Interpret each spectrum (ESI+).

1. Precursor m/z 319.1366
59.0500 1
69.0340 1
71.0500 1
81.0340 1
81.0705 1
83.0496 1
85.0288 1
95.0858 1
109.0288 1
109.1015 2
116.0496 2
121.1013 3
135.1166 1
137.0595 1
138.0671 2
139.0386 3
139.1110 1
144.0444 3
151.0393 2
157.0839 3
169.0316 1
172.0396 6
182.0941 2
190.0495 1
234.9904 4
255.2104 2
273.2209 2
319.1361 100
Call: Neutral losses: C6H10O5 to 157.0839. Small ions: 139.0386 C7H7O3+, 135.1166 C10H15+, 121.1013 C9H13+, 116.0496 C8H6N+, 109.1015 C8H13+, 109.0288 C6H5O2+, 95.0858 C7H11+, 85.0288 C4H5O2+, 83.0496 C5H7O+, 81.0340 C5H5O+, 69.0340 C4H5O+. CE 27.5.

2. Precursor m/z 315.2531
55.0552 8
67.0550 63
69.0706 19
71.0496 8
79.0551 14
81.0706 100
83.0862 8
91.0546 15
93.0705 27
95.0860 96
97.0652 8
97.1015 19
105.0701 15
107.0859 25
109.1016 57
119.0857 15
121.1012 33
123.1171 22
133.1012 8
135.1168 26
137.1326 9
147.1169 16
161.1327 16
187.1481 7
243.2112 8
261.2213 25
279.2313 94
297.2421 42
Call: A weak lead: FA 18:1;O2, C18H34O4, [M+H]+. CE 27.5.
Peak assignments: 297.2421 = C18H33O3+ (H2O lost) | 279.2313 = C18H31O2+ (2 H2O lost) | 261.2213 = C18H29O+ (3 H2O lost) | 243.2112 = C18H27+ (H8O4 lost) | 161.1327 = C12H17+ (C6H18O4 lost) | 147.1169 = C11H15+ (C7H20O4 lost) | 137.1326 = C10H17+ (C8H18O4 lost) | 135.1168 = C10H15+ (C8H20O4 lost) | 133.1012 = C10H13+ (C8H22O4 lost) | 123.1171 = C9H15+ (C9H20O4 lost) | 121.1012 = C9H13+ (C9H22O4 lost) | 119.0857 = C9H11+ (C9H24O4 lost) | 109.1016 = C8H13+ | 107.0859 = C8H11+ | 105.0701 = C8H9+ | 97.1015 = C7H13+ | 97.0652 = C6H9O+ | 95.0860 = C7H11+ | 93.0705 = C7H9+ | 91.0546 = C7H7+ | 83.0862 = C6H11+ | 81.0706 = C6H9+ | 79.0551 = C6H7+ | 71.0496 = C4H7O+ | 69.0706 = C5H9+ | 67.0550 = C5H7+ | 55.0552 = C4H7+

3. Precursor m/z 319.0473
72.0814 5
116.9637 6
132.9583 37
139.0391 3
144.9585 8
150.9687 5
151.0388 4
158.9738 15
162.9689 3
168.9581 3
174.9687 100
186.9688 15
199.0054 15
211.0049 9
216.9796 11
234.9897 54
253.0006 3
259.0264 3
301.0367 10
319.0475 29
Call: Likely inorganic or metal-containing ion. CE 27.5.

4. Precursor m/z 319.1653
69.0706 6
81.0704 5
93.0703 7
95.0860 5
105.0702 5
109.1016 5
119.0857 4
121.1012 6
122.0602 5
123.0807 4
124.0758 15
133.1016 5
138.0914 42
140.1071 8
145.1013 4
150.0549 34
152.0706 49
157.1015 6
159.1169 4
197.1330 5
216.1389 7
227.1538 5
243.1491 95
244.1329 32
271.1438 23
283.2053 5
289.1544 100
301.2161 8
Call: Ion C17H23N2O4+, likely [M+H]+ of C17H22N2O4; structure open. CE 27.5.
Peak assignments: 289.1544 = C16H21N2O3+ (CH2O lost) | 271.1438 = C16H19N2O2+ (CH4O2 lost) | 244.1329 = C15H18NO2+ (C2H5NO2 lost) | 243.1491 = C15H19N2O+ (C2H4O3 lost) | 227.1538 = C15H19N2+ (C2H4O4 lost) | 216.1389 = C14H18NO+ (C3H5NO3 lost) | 197.1330 = C15H17+ (C2H6N2O4 lost) | 159.1169 = C12H15+ (C5H8N2O4 lost) | 157.1015 = C12H13+ (C5H10N2O4 lost) | 152.0706 = C8H10NO2+ (C9H13NO2 lost) | 150.0549 = C8H8NO2+ (C9H15NO2 lost) | 145.1013 = C11H13+ (C6H10N2O4 lost) | 140.1071 = C8H14NO+ (C9H9NO3 lost) | 138.0914 = C8H12NO+ (C9H11NO3 lost) | 133.1016 = C10H13+ (C7H10N2O4 lost) | 124.0758 = C7H10NO+ (C10H13NO3 lost) | 123.0807 = C8H11O+ (C9H12N2O3 lost) | 122.0602 = C7H8NO+ (C10H15NO3 lost) | 121.1012 = C9H13+ (C8H10N2O4 lost) | 119.0857 = C9H11+ | 109.1016 = C8H13+ | 105.0702 = C8H9+ | 95.0860 = C7H11+ | 93.0703 = C7H9+ | 81.0704 = C6H9+ | 69.0706 = C5H9+

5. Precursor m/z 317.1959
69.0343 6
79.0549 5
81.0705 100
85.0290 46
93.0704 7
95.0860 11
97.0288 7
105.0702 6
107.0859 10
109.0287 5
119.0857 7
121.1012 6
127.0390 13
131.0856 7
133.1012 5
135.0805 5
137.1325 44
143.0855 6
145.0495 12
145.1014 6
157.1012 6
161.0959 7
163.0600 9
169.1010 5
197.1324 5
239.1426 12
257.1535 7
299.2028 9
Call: Ion C16H29O6+, likely [M+H]+ of C16H28O6; structure open. CE 27.5.
Peak assignments: 197.1324 = C15H17+ (CH12O6 lost) | 169.1010 = C13H13+ (C3H16O6 lost) | 163.0600 = C6H11O5+ (C10H18O lost) | 161.0959 = C11H13O+ (C5H16O5 lost) | 157.1012 = C12H13+ (C4H16O6 lost) | 145.1014 = C11H13+ (C5H16O6 lost) | 145.0495 = C6H9O4+ (C10H20O2 lost) | 143.0855 = C11H11+ (C5H18O6 lost) | 137.1325 = C10H17+ (C6H12O6 lost) | 135.0805 = C9H11O+ (C7H18O5 lost) | 133.1012 = C10H13+ (C6H16O6 lost) | 131.0856 = C10H11+ (C6H18O6 lost) | 127.0390 = C6H7O3+ (C10H22O3 lost) | 121.1012 = C9H13+ (C7H16O6 lost) | 119.0857 = C9H11+ (C7H18O6 lost) | 109.0287 = C6H5O2+ | 107.0859 = C8H11+ | 105.0702 = C8H9+ | 97.0288 = C5H5O2+ | 95.0860 = C7H11+ | 93.0704 = C7H9+ | 85.0290 = C4H5O2+ | 81.0705 = C6H9+ | 79.0549 = C6H7+ | 69.0343 = C4H5O+

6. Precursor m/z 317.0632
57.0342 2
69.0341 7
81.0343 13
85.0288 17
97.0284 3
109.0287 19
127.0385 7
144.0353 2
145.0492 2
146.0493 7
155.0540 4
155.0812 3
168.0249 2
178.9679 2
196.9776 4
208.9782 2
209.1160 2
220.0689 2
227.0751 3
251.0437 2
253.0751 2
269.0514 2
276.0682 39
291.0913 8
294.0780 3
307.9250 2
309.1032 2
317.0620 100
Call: Small ions: 155.0812 C7H11N2O2+, 109.0287 C6H5O2+, 97.0284 C5H5O2+, 85.0288 C4H5O2+. CE 27.5.

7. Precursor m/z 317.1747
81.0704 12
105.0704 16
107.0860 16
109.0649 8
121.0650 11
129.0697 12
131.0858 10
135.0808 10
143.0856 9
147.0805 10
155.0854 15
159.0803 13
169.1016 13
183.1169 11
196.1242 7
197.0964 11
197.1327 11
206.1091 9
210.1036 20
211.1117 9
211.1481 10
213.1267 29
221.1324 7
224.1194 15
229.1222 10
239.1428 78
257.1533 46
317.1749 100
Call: Ion C19H25O4+, likely [M+H]+ of C19H24O4; structure open. CE 27.5.
Peak assignments: 317.1749 = C19H25O4+ (precursor) | 257.1533 = C17H21O2+ (C2H4O2 lost) | 239.1428 = C17H19O+ (C2H6O3 lost) | 229.1222 = C15H17O2+ (C4H8O2 lost) | 224.1194 = C16H16O+• | 221.1324 = C17H17+ (C2H8O4 lost) | 213.1267 = C15H17O+ (C4H8O3 lost) | 211.1481 = C16H19+ (C3H6O4 lost) | 211.1117 = C15H15O+ (C4H10O3 lost) | 210.1036 = C15H14O+• | 206.1091 = C16H14+• | 197.1327 = C15H17+ (C4H8O4 lost) | 197.0964 = C14H13O+ (C5H12O3 lost) | 183.1169 = C14H15+ (C5H10O4 lost) | 169.1016 = C13H13+ (C6H12O4 lost) | 159.0803 = C11H11O+ (C8H14O3 lost) | 155.0854 = C12H11+ (C7H14O4 lost) | 147.0805 = C10H11O+ (C9H14O3 lost) | 143.0856 = C11H11+ (C8H14O4 lost) | 135.0808 = C9H11O+ (C10H14O3 lost) | 131.0858 = C10H11+ (C9H14O4 lost) | 129.0697 = C10H9+ (C9H16O4 lost) | 121.0650 = C8H9O+ (C11H16O3 lost) | 109.0649 = C7H9O+ | 107.0860 = C8H11+ | 105.0704 = C8H9+ | 81.0704 = C6H9+

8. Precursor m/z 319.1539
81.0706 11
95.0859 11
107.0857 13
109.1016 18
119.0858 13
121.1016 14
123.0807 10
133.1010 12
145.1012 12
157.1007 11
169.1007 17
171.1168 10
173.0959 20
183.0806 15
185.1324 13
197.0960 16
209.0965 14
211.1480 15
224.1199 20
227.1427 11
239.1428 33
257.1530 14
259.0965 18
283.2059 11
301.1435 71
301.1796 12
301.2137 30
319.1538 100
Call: Ion C18H23O5+, likely [M+H]+ of C18H22O5; structure open. CE 27.5.
Peak assignments: 319.1538 = C18H23O5+ (precursor) | 301.1435 = C18H21O4+ (H2O lost) | 259.0965 = C15H15O4+ (C3H8O lost) | 257.1530 = C17H21O2+ (CH2O3 lost) | 239.1428 = C17H19O+ (CH4O4 lost) | 227.1427 = C16H19O+ (C2H4O4 lost) | 224.1199 = C16H16O+• | 211.1480 = C16H19+ (C2H4O5 lost) | 209.0965 = C15H13O+ (C3H10O4 lost) | 197.0960 = C14H13O+ (C4H10O4 lost) | 185.1324 = C14H17+ (C4H6O5 lost) | 183.0806 = C13H11O+ (C5H12O4 lost) | 173.0959 = C12H13O+ (C6H10O4 lost) | 171.1168 = C13H15+ (C5H8O5 lost) | 169.1007 = C13H13+ (C5H10O5 lost) | 157.1007 = C12H13+ (C6H10O5 lost) | 145.1012 = C11H13+ (C7H10O5 lost) | 133.1010 = C10H13+ (C8H10O5 lost) | 123.0807 = C8H11O+ (C10H12O4 lost) | 121.1016 = C9H13+ (C9H10O5 lost) | 119.0858 = C9H11+ | 109.1016 = C8H13+ | 107.0857 = C8H11+ | 95.0859 = C7H11+ | 81.0706 = C6H9+

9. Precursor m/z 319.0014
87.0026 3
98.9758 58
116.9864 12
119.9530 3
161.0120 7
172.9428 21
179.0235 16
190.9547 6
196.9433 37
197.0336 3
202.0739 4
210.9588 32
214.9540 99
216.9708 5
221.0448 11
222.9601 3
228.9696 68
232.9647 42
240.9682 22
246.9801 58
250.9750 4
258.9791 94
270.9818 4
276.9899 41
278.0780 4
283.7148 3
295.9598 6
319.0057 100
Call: Likely inorganic or metal-containing ion. CE 27.5.

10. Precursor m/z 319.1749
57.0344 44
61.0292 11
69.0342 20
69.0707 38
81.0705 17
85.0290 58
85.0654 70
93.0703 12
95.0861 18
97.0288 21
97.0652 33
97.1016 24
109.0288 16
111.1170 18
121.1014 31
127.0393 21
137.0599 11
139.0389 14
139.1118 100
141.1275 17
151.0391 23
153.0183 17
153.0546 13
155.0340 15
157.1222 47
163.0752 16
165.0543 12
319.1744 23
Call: Ion C15H27O7+, likely [M+H]+ of C15H26O7; structure open. CE 27.5.
Peak assignments: 319.1744 = C15H27O7+ (precursor) | 165.0543 = C9H9O3+ (C6H18O4 lost) | 163.0752 = C10H11O2+ (C5H16O5 lost) | 157.1222 = C9H17O2+ (C6H10O5 lost) | 155.0340 = C7H7O4+ (C8H20O3 lost) | 153.0546 = C8H9O3+ (C7H18O4 lost) | 153.0183 = C7H5O4+ (C8H22O3 lost) | 151.0391 = C8H7O3+ (C7H20O4 lost) | 141.1275 = C9H17O+ (C6H10O6 lost) | 139.1118 = C9H15O+ (C6H12O6 lost) | 139.0389 = C7H7O3+ (C8H20O4 lost) | 137.0599 = C8H9O2+ (C7H18O5 lost) | 127.0393 = C6H7O3+ (C9H20O4 lost) | 121.1014 = C9H13+ (C6H14O7 lost) | 111.1170 = C8H15+ | 109.0288 = C6H5O2+ | 97.1016 = C7H13+ | 97.0652 = C6H9O+ | 97.0288 = C5H5O2+ | 95.0861 = C7H11+ | 93.0703 = C7H9+ | 85.0654 = C5H9O+ | 85.0290 = C4H5O2+ | 81.0705 = C6H9+ | 69.0707 = C5H9+ | 69.0342 = C4H5O+ | 61.0292 = C2H5O2+ | 57.0344 = C3H5O+

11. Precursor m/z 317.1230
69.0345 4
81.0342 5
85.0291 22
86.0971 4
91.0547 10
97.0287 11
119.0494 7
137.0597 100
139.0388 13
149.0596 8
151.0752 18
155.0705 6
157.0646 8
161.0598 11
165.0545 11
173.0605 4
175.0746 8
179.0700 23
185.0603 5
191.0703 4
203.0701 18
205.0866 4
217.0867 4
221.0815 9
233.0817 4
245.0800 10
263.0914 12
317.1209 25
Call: [M+H]+ of C14H20O8; a weak lead is Hydroxytyrosol 1-O-glucoside, OCC1OC(OCCc2ccc(O)c(O)c2)C(O)C(O)C1O or something close to it. CE 27.5.
Possible structures for C14H20O8 [M+H]+ (probability): 0.11 Hydroxytyrosol 1-O-glucoside, OCC1OC(OCCc2ccc(O)c(O)c2)C(O)C(O)C1O | 0.89 something else
Peak assignments: 317.1209 = C14H21O8+ (precursor) | 263.0914 = C14H15O5+ (3 H2O lost) | 221.0815 = C12H13O4+ (C2H8O4 lost) | 217.0867 = C13H13O3+ (CH8O5 lost) | 205.0866 = C12H13O3+ (C2H8O5 lost) | 203.0701 = C12H11O3+ (C2H10O5 lost) | 191.0703 = C11H11O3+ (C3H10O5 lost) | 185.0603 = C12H9O2+ (C2H12O6 lost) | 179.0700 = C10H11O3+ (C4H10O5 lost) | 175.0746 = C11H11O2+ (C3H10O6 lost) | 173.0605 = C11H9O2+ (C3H12O6 lost) | 165.0545 = C9H9O3+ (C5H12O5 lost) | 161.0598 = C10H9O2+ (C4H12O6 lost) | 157.0646 = C11H9O+ (C3H12O7 lost) | 155.0705 = C8H11O3+ (C6H10O5 lost) | 151.0752 = C9H11O2+ (C5H10O6 lost) | 149.0596 = C9H9O2+ (C5H12O6 lost) | 139.0388 = C7H7O3+ (C7H14O5 lost) | 137.0597 = C8H9O2+ (C6H12O6 lost) | 119.0494 = C8H7O+ (C6H14O7 lost) | 97.0287 = C5H5O2+ | 91.0547 = C7H7+ | 85.0291 = C4H5O2+ | 81.0342 = C5H5O+ | 69.0345 = C4H5O+

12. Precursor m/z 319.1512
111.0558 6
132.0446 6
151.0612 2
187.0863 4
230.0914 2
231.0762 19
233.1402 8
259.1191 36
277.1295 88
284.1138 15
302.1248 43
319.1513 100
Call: Best ion formula, uncertain: C14H19N6O3+. CE 27.5.
Peak assignments: 319.1513 = C14H19N6O3+ (precursor) | 302.1248 = C14H16N5O3+ (NH3 lost) | 284.1138 = C14H14N5O2+ (H2O + NH3 lost) | 277.1295 = C13H17N4O3+ (CH2N2 lost) | 259.1191 = C13H15N4O2+ (CH4N2O lost) | 233.1402 = C12H17N4O+ (C2H2N2O2 lost) | 231.0762 = C12H11N2O3+ (C2H8N4 lost) | 187.0863 = C11H11N2O+ (C3H8N4O2 lost) | 132.0446 = C8H6NO+ (C6H13N5O2 lost) | 111.0558 = C5H7N2O+

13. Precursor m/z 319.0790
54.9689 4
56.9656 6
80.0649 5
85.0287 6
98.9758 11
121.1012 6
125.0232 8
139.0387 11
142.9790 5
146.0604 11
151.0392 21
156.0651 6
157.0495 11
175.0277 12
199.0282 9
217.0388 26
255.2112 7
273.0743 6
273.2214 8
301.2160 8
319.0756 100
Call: Neutral losses: CH2O2 to 273.0743. Small ions: 157.0495 C7H9O4+, 139.0387 C7H7O3+, 125.0232 C6H5O3+, 121.1012 C9H13+, 85.0287 C4H5O2+. CE 27.5.

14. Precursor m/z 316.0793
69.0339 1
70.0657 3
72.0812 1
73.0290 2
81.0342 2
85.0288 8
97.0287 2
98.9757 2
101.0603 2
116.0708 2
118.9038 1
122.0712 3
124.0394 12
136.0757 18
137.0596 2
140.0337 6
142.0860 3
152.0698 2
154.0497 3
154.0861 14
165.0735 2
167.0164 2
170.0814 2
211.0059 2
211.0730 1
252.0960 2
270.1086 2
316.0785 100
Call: Ranked ion formulas (unconfirmed): C9H19NO9P+, score 0.44. Small ions: 170.0814 C8H12NO3+, 154.0861 C8H12NO2+, 154.0497 C7H8NO3+, 142.0860 C7H12NO2+, 136.0757 C8H10NO+, 124.0394 C6H6NO2+, 122.0712 C6H8N3+, 116.0708 C5H10NO2+, 97.0287 C5H5O2+, 85.0288 C4H5O2+, 72.0812 C4H10N+, 69.0339 C4H5O+. Commonly read as 136.0757 (tyrosine immonium), though other structures fit. CE 27.5.

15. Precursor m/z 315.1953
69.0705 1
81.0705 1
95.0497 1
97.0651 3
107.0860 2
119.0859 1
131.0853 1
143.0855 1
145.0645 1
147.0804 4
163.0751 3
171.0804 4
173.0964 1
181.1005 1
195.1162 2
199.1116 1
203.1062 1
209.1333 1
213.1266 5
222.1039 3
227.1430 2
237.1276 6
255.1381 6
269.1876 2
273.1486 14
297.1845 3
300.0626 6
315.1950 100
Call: [M+H]+ of C20H26O3; a weak lead is Mandarone A, CC(C)c1cc2c(cc1O)C1(C)CCC(=O)C(C)(C)C1CC2=O or something close to it. CE 27.5.
Possible structures for C20H26O3 [M+H]+ (probability): 0.26 Mandarone A, CC(C)c1cc2c(cc1O)C1(C)CCC(=O)C(C)(C)C1CC2=O | 0.10 C=C1C2CC(=O)c3cc(C(C)C)c(O)cc3C2(C)CCC1(C)O | 0.05 CC(C)c1ccc2c(c1)C(=O)C(O)C1C(C)(C=O)CCCC21C | 0.59 something else
Peak assignments: 315.1950 = C20H27O3+ (precursor) | 297.1845 = C20H25O2+ (H2O lost) | 273.1486 = C17H21O3+ (C3H6 lost) | 255.1381 = C17H19O2+ (C3H8O lost) | 237.1276 = C17H17O+ (C3H10O2 lost) | 227.1430 = C16H19O+ (C4H8O2 lost) | 213.1266 = C15H17O+ (C5H10O2 lost) | 209.1333 = C16H17+ (C4H10O3 lost) | 203.1062 = C13H15O2+ (C7H12O lost) | 199.1116 = C14H15O+ (C6H12O2 lost) | 195.1162 = C15H15+ (C5H12O3 lost) | 181.1005 = C14H13+ (C6H14O3 lost) | 173.0964 = C12H13O+ (C8H14O2 lost) | 171.0804 = C12H11O+ (C8H16O2 lost) | 163.0751 = C10H11O2+ (C10H16O lost) | 147.0804 = C10H11O+ (C10H16O2 lost) | 145.0645 = C10H9O+ (C10H18O2 lost) | 143.0855 = C11H11+ (C9H16O3 lost) | 131.0853 = C10H11+ (C10H16O3 lost) | 119.0859 = C9H11+ (C11H16O3 lost) | 107.0860 = C8H11+ | 97.0651 = C6H9O+ | 95.0497 = C6H7O+ | 81.0705 = C6H9+ | 69.0705 = C5H9+

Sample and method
Species named by the depositors: Taxus wallichiana var. chinensis
Instrument: Q Exactive
Data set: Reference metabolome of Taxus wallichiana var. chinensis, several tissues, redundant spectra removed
